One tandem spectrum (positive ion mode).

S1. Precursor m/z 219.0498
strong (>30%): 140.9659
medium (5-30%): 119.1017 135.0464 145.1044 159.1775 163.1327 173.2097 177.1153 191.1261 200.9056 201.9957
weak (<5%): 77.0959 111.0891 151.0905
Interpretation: Best ion formula, uncertain: C12H11O2S+. A better scan would help confirm this. Some main peaks are unassigned, so the spectrum may be mixed. tR 0.4 min.

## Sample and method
Sample origin: Mus musculus
Mass spectrometer: LTQ Orbitrap Velos
Preparation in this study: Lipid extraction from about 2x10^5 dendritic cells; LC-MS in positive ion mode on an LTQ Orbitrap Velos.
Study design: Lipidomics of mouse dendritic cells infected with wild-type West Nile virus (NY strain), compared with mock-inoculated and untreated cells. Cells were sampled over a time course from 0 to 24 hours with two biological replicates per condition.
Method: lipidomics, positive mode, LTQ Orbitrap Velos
Treatment: mock inoculum
Time: 24 h
Material: dendritic cells
Project: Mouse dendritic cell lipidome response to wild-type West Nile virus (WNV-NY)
